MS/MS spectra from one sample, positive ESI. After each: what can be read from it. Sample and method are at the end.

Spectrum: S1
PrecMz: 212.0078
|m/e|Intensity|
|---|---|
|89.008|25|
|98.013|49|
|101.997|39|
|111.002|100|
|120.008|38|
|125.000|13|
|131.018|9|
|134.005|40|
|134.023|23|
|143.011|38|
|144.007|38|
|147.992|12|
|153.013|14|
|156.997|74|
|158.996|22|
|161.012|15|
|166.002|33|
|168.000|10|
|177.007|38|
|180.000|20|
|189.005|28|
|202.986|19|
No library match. Formula: undetermined. Precursor loses CH2O2 to 166.002, CH2O2 + H2O to 147.992. Elutes at 281 s.

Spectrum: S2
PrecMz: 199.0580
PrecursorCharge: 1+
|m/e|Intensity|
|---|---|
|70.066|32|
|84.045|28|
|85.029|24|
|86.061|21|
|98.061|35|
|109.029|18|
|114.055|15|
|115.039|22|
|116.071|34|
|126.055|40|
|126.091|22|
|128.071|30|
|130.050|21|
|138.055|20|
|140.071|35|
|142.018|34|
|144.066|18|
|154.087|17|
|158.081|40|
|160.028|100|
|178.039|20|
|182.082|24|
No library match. Formula: undetermined. Low-mass fragments fit 130.050 C5H8NO3+, 126.055 C6H8NO2+, 115.039 C5H7O3+, 85.029 C4H5O2+. Elutes at 276 s.

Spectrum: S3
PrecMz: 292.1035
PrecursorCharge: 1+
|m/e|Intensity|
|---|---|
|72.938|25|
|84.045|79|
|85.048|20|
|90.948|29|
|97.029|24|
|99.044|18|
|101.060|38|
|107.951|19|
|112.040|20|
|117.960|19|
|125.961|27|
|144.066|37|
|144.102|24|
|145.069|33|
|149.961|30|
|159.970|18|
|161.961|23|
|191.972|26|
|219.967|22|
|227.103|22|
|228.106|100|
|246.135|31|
Tentative composition C11H18NO8+. This scan alone may not settle the call. Elutes at 278 s.

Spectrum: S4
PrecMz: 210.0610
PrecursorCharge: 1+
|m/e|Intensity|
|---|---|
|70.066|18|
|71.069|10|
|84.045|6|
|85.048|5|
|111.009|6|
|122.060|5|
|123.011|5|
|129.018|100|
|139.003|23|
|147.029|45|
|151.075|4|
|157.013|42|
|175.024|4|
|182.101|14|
Likely Citric acid, O=C(O)CC(O)(CC(=O)O)C(=O)O (C6H8O7, [M+NH4]+). Class: Carboxylic acids and derivatives. Estimated probability 0.88. Elutes at 280 s.
Annotated peaks: 175.024: C6H7O6+ (loss of H2O + NH3); 157.013: C6H5O5+ (loss of 2 H2O + NH3); 147.029: C5H7O5+ (loss of CH5NO2); 129.018: C5H5O4+ (loss of CH7NO3); 111.009: C5H3O3+ (loss of CH9NO4)
Possible structures for C6H8O7 [M+NH4]+ (probability): 0.88 Citric acid, O=C(O)CC(O)(CC(=O)O)C(=O)O; 0.12 none of these

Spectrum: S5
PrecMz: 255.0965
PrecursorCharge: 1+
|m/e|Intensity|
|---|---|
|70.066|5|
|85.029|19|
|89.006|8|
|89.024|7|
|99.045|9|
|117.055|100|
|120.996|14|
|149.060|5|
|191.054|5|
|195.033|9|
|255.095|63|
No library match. Formula: undetermined. Low-mass fragments fit 117.055 C5H9O3+, 99.045 C5H7O2+, 89.024 C3H5O3+, 85.029 C4H5O2+. Elutes at 277 s.

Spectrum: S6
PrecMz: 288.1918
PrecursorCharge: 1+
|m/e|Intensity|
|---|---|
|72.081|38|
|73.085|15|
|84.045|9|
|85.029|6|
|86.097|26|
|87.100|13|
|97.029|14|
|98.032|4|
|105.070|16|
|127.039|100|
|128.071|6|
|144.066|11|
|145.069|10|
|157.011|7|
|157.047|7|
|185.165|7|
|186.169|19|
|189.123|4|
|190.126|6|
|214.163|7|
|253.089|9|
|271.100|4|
Tentative composition C13H26N3O4+. Estimated probability 0.61. Elutes at 279 s.
Annotated peaks: 189.123: C8H17N2O3+ (loss of C5H9NO); 185.165: C10H21N2O+ (loss of C3H5NO3); 144.066: C6H10NO3+ (loss of C7H16N2O); 128.071: C6H10NO2+ (loss of C7H16N2O2); 127.039: C6H7O3+ (loss of C7H19N3O); 105.070: C8H9+ (loss of C5H17N3O4); 97.029: C5H5O2+ (loss of C8H21N3O2); 86.097: C5H12N+; 85.029: C4H5O2+; 84.045: C4H6NO+; 72.081: C4H10N+
Possible structures for C13H25N3O4 [M+H]+ (probability): 0.07 Val-Ile-Gly, CCC(C)C(NC(=O)C(N)C(C)C)C(=O)NCC(=O)O; 0.04 Val-Leu-Gly, CC(C)CC(NC(=O)C(N)C(C)C)C(=O)NCC(=O)O; 0.04 Val-Gly-Ile, CCC(C)C(NC(=O)CNC(=O)C(N)C(C)C)C(=O)O; 0.04 Ile-Val-Gly, CCC(C)C(N)C(=O)NC(C(=O)NCC(=O)O)C(C)C; 0.81 none of these

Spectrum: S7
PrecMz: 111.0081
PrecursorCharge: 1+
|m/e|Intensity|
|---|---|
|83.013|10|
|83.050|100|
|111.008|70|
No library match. Formula: undetermined. Precursor loses CO to 83.013. Low-mass fragments fit 83.013 C4H3O2+. Elutes at 282 s.

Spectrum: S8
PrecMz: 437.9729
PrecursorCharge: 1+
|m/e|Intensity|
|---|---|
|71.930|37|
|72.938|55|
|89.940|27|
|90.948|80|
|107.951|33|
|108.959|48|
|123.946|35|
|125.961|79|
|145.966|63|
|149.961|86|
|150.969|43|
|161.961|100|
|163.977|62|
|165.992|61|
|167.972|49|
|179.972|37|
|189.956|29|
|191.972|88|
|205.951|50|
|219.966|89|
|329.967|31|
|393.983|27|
Reads as inorganic or metal-containing ion. Estimated probability 0.80. Elutes at 281 s.

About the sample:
Study organism: Streptomyces
Instrument: Q Exactive
Genotype: wild type
Extract: methanol
Dataset: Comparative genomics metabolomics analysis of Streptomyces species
